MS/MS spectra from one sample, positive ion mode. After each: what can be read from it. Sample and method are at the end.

Scan(id=1, selected_ion_mz=222.1135, charge_state="1+", productMz=np.array([55.0547, 56.9653, 81.0336, 84.0810, 86.0966, 101.0597, 120.0808, 123.0917, 124.0757, 134.0601, 165.0548, 166.0863, 176.0705, 176.9809, 177.1023, 199.9966, 206.0810, 222.1118]), intensity=np.array([5, 6, 5, 4, 5, 8, 100, 5, 9, 7, 7, 51, 5, 4, 16, 5, 6, 26]), ann=["C4H7+", "", "C5H5O+", "", "C5H12N+", "C5H9O2+", "C8H10N+", "", "C7H10NO+", "C8H8NO+", "C9H9O3+", "C9H12NO2+", "C10H10NO2+", "", "", "", "C11H12NO3+", "precursor"])
-> Tentative composition C12H16NO3+. A better scan would help confirm this. (p = 0.70). It comes off at 0.8 min.

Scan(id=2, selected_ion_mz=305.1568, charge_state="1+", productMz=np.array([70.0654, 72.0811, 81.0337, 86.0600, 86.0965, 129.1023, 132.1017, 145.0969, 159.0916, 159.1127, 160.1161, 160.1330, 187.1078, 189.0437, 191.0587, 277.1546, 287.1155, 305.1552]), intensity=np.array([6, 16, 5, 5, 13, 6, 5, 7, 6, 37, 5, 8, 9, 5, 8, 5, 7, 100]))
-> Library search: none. No formula scored well. Small ions: 145.0969 C6H13N2O2+, 129.1023 C6H13N2O+, 86.0965 C5H12N+, 86.0600 C4H8NO+, 81.0337 C5H5O+, 72.0811 C4H10N+, 70.0654 C4H8N+. Often a marker: 86.0965 (leucine or isoleucine immonium), 70.0654 (proline immonium); isomers are possible. It comes off at 0.8 min.

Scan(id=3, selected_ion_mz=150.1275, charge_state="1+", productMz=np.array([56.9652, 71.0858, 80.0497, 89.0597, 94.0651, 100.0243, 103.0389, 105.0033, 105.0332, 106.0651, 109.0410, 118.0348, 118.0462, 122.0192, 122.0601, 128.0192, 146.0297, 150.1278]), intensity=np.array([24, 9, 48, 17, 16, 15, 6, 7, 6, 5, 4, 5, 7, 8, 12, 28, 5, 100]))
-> Tentative composition C10H16N+. It comes off at 0.8 min.

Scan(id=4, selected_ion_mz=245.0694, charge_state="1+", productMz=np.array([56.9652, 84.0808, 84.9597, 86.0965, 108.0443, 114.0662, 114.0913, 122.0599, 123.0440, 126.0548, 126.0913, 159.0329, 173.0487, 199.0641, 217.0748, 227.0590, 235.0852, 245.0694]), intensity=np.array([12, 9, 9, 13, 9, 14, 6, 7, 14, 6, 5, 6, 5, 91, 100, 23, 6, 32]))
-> Likely metal adduct ion. (p = 0.85). It comes off at 0.8 min.

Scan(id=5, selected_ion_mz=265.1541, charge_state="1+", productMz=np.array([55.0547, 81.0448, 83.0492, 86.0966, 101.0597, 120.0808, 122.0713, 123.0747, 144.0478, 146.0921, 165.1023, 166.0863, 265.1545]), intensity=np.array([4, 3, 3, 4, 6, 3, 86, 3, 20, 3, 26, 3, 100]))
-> Tentative composition C14H21N2O3+. A better scan would help confirm this. It comes off at 0.8 min.

Scan(id=6, selected_ion_mz=289.1746, charge_state="1+", productMz=np.array([70.0654, 72.0810, 74.0603, 86.0601, 86.0965, 100.0756, 101.0597, 113.0709, 118.0862, 131.0815, 132.1020, 143.1179, 159.0766, 171.1127, 175.1192, 189.1235, 271.1067, 289.1762]), intensity=np.array([22, 25, 7, 6, 26, 7, 29, 7, 8, 20, 12, 22, 12, 7, 12, 10, 6, 100]), ann=["C4H8N+", "C4H10N+", "C3H8NO+", "C4H8NO+", "C5H12N+", "C5H10NO+", "C5H9O2+", "C5H9N2O+", "C5H12NO2+", "C5H11N2O2+", "C6H14NO2+", "C7H15N2O+", "C6H11N2O3+", "C8H15N2O2+", "", "C8H17N2O3+", "", "precursor"])
-> C13H25N2O5+; most likely C13H24N2O5 as [M+H]+. No structure assigned. (p = 0.74). It comes off at 0.8 min.

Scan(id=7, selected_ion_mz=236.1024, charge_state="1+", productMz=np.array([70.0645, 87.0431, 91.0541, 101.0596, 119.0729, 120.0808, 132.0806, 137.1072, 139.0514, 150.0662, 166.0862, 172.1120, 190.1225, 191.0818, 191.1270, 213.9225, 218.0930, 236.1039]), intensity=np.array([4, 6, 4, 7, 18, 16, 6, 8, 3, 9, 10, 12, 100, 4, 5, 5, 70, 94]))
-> Tentative composition C11H14N3O3+. The call may need more than this one scan. It comes off at 0.8 min.

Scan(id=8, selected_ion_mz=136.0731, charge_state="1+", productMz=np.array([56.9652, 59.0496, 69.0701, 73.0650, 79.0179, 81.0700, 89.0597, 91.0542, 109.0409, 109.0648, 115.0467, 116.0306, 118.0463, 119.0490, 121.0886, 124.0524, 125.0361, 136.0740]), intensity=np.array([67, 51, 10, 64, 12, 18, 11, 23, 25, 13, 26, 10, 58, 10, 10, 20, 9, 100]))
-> The ion is C6H11NNaO+. This ion alone may not settle the call. It comes off at 0.8 min.

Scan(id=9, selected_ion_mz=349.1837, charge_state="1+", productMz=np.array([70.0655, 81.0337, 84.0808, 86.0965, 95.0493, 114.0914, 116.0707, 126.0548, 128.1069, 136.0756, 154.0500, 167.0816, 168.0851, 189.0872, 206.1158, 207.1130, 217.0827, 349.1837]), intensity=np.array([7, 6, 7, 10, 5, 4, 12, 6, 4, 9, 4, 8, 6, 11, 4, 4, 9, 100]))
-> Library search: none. No formula scored well. Small ions: 154.0500 C7H8NO3+, 116.0707 C5H10NO2+, 114.0914 C6H12NO+, 95.0493 C6H7O+, 86.0965 C5H12N+, 84.0808 C5H10N+, 81.0337 C5H5O+, 70.0655 C4H8N+. Often a marker: 86.0965 (leucine or isoleucine immonium), 84.0808 (lysine or pipecolate immonium), 70.0655 (proline immonium); isomers are possible. It comes off at 0.8 min.

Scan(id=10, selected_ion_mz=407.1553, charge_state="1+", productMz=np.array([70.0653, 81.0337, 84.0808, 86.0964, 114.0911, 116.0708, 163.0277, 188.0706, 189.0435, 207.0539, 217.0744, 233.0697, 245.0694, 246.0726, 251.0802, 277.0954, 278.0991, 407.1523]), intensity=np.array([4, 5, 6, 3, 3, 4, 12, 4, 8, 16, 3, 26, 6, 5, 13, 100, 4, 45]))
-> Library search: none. No formula scored well. Small ions: 84.0808 C5H10N+, 81.0337 C5H5O+. It comes off at 0.8 min.

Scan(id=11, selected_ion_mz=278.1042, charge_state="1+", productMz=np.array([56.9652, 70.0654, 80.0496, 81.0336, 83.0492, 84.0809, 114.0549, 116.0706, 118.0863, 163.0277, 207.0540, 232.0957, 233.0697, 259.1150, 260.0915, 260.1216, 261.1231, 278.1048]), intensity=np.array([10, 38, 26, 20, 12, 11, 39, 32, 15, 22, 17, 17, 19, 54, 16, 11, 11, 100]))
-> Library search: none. No formula scored well. Small ions: 118.0863 C5H12NO2+, 116.0706 C5H10NO2+, 114.0549 C5H8NO2+, 84.0809 C5H10N+, 81.0336 C5H5O+, 80.0496 C5H6N+, 70.0654 C4H8N+. Often a marker: 84.0809 (lysine or pipecolate immonium), 70.0654 (proline immonium); isomers are possible. It comes off at 0.8 min.

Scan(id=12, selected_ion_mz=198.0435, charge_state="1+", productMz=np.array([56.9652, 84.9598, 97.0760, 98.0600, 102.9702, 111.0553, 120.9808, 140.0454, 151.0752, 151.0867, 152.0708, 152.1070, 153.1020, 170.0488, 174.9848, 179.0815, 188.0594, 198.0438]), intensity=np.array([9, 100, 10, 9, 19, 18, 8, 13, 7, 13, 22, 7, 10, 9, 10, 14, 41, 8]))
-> Reads as calcium adduct ion (CaC7H12NO3+). (p = 0.58). It comes off at 0.8 min.

Scan(id=13, selected_ion_mz=249.1570, charge_state="1+", productMz=np.array([72.0446, 81.0336, 84.0809, 114.0914, 118.0500, 120.0806, 122.0270, 132.0808, 136.0733, 139.0516, 146.0601, 188.0708, 203.1183, 204.1018, 231.1127, 249.1595]), intensity=np.array([4, 5, 3, 4, 6, 3, 3, 21, 100, 3, 18, 30, 3, 3, 9, 10]), ann=["", "C5H5O+", "", "", "", "", "", "C9H10N+", "C6H11NNaO+", "", "", "", "", "", "", "precursor"])
-> Tentative composition C12H22N2NaO2+. (p = 0.68). It comes off at 0.8 min.

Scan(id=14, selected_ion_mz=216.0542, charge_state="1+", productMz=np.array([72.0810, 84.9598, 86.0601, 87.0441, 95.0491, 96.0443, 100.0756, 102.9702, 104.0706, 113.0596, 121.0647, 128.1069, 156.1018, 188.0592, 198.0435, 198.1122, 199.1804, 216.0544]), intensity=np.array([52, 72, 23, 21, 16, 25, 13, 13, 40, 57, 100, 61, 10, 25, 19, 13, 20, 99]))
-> Reads as calcium adduct ion (CaC7H14NO4+). A better scan would help confirm this. (p = 0.75). It comes off at 0.9 min.

Scan(id=15, selected_ion_mz=158.1175, charge_state="1+", productMz=np.array([56.9652, 70.0654, 72.0811, 84.0445, 84.0808, 86.0965, 97.0076, 97.0648, 99.0440, 106.9919, 112.0758, 112.1120, 114.0914, 115.0466, 124.0520, 125.0025, 140.1069, 158.1176]), intensity=np.array([11, 6, 6, 13, 9, 5, 8, 7, 20, 8, 7, 23, 10, 18, 7, 19, 100, 40]), ann=["", "C4H8N+", "C4H10N+", "C4H6NO+", "C5H10N+", "C5H12N+", "", "C6H9O+", "C5H7O2+", "", "C6H10NO+", "C7H14N+", "C6H12NO+", "", "", "", "C8H14NO+", "precursor"])
-> C8H16NO2+; most likely C8H15NO2 as [M+H]+. No structure assigned. (p = 0.71). It comes off at 0.9 min.

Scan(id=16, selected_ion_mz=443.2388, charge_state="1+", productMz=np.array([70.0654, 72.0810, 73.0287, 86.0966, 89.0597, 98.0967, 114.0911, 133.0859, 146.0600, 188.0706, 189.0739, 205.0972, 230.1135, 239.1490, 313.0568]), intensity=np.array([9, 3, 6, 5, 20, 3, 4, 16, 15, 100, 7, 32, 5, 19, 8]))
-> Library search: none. Formula candidates: C21H35N2O8+ 0.31. Small ions: 89.0597 C4H9O2+, 73.0287 C3H5O2+, 70.0654 C4H8N+. Often a marker: 89.0597 (polyethylene glycol unit); isomers are possible. It comes off at 0.9 min.

Scan(id=17, selected_ion_mz=181.0720, charge_state="1+", productMz=np.array([56.9652, 72.0810, 80.0496, 84.0808, 84.9597, 86.0965, 108.0443, 111.9683, 114.0913, 124.0505, 129.1021, 134.0963, 136.0756, 138.0913, 142.0611, 152.0705, 176.9806, 181.0719]), intensity=np.array([3, 2, 2, 3, 2, 2, 3, 2, 2, 29, 1, 2, 2, 2, 11, 2, 4, 100]), ann=["", "", "C5H6N+", "", "", "", "C6H6NO+", "", "", "C5H6N3O+", "", "", "", "", "C5H8N3O2+", "", "", "precursor"])
-> Tentatively Theophylline, Cn1c(=O)c2[nH]cnc2n(C)c1=O (C7H8N4O2, [M+H]+). (p = 0.58). It comes off at 0.9 min.
Possible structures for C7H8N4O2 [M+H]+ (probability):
  Theophylline, Cn1c(=O)c2[nH]cnc2n(C)c1=O (0.58)
  Cn1c2ncnc-2c(O)n(C)c1=O (0.15)
  1,9-dimethyl-7H-purine-6,8-dione, Cn1cnc2c([nH]c(=O)n2C)c1=O (0.06)
  none of these (0.21)

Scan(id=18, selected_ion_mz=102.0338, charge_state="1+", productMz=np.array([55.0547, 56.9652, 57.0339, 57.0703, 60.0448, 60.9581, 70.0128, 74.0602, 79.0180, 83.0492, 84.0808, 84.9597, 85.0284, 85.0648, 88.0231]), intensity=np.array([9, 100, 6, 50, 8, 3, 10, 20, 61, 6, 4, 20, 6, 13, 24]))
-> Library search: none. No formula scored well. It comes off at 0.9 min.

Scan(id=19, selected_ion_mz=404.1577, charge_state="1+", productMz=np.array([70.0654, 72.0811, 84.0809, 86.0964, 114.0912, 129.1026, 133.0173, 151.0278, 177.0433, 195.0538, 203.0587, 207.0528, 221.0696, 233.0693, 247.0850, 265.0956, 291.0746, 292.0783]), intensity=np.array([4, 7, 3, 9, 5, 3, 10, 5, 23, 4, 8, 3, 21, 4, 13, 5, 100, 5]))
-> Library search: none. No formula scored well. Small ions: 86.0964 C5H12N+, 72.0811 C4H10N+. It comes off at 0.9 min.

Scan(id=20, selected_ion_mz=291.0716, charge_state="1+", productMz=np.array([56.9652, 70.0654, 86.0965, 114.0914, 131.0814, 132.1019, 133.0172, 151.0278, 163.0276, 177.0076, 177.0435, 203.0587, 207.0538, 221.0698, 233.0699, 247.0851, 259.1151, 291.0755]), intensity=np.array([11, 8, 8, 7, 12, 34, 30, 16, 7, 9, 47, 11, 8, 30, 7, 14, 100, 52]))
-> Reads as calcium adduct ion (CaC8H20O7Na+). (p = 0.53). It comes off at 0.9 min.

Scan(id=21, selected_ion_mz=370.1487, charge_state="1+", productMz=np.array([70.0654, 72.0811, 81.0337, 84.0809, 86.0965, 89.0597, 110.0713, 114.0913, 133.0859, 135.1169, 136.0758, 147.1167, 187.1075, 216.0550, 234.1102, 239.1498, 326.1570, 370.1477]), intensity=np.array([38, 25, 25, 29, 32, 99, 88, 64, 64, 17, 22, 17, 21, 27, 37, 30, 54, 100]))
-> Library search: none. No formula scored well. Small ions: 147.1167 C11H15+, 136.0758 C8H10NO+, 135.1169 C10H15+, 89.0597 C4H9O2+, 86.0965 C5H12N+, 84.0809 C5H10N+, 81.0337 C5H5O+, 72.0811 C4H10N+, 70.0654 C4H8N+. Often a marker: 136.0758 (tyrosine immonium), 89.0597 (polyethylene glycol unit), 86.0965 (leucine or isoleucine immonium); isomers are possible. It comes off at 0.9 min.

Scan(id=22, selected_ion_mz=386.2379, charge_state="1+", productMz=np.array([70.0655, 72.0811, 81.0338, 84.0810, 86.0967, 87.0441, 89.0598, 98.0965, 103.0390, 110.0717, 114.0913, 116.0705, 130.0864, 133.0861, 147.0654, 156.0768, 175.1193, 341.1818]), intensity=np.array([83, 47, 45, 41, 68, 41, 76, 22, 100, 42, 89, 51, 34, 66, 20, 65, 20, 45]), ann=["", "", "C5H5O+", "", "", "C4H7O2+", "C4H9O2+", "", "C4H7O3+", "", "", "", "", "C6H13O3+", "C6H11O4+", "", "", "C14H29O9+"])
-> Tentative composition C16H36NO9+. A better scan would help confirm this. (p = 0.86). It comes off at 0.9 min.

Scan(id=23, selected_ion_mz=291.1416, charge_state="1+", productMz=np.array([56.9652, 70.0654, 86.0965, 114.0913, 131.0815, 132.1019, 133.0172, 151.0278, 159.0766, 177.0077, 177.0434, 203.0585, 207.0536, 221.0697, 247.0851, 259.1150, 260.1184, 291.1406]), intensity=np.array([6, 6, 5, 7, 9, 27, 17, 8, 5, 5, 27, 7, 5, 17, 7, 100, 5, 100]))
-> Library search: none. No formula scored well. Neutral losses: CH4O to 259.1150. Small ions: 131.0815 C5H11N2O2+, 86.0965 C5H12N+, 70.0654 C4H8N+. It comes off at 0.9 min.

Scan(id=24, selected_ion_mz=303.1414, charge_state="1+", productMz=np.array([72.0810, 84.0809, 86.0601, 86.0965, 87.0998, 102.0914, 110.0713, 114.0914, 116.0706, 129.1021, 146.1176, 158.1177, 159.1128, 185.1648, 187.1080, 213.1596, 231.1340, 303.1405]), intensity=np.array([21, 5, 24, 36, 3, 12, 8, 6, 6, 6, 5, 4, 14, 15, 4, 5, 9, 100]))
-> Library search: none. No formula scored well. Small ions: 158.1177 C8H16NO2+, 146.1176 C7H16NO2+, 116.0706 C5H10NO2+, 114.0914 C6H12NO+, 86.0965 C5H12N+, 86.0601 C4H8NO+, 84.0809 C5H10N+, 72.0810 C4H10N+. Often a marker: 86.0965 (leucine or isoleucine immonium); isomers are possible. It comes off at 0.9 min.

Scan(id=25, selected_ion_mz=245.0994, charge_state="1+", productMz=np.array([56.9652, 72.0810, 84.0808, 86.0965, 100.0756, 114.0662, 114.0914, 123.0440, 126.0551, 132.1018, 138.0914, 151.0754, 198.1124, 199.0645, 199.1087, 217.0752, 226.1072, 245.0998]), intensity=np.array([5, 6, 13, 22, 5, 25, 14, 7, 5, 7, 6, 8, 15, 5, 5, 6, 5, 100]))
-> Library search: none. No formula scored well. Small ions: 138.0914 C8H12NO+, 126.0551 C6H8NO2+, 86.0965 C5H12N+, 84.0808 C5H10N+, 72.0810 C4H10N+. Often a marker: 86.0965 (leucine or isoleucine immonium), 84.0808 (lysine or pipecolate immonium); isomers are possible. It comes off at 0.9 min.

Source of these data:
Species: Homo sapiens
Acquired on: Q Exactive
Study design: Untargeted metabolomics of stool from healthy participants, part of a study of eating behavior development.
Clinical group: healthy
Material: stool
Extract: ethanol-water (9:1)
Method: C18 RP-UHPLC, Q Exactive, positive mode
Title: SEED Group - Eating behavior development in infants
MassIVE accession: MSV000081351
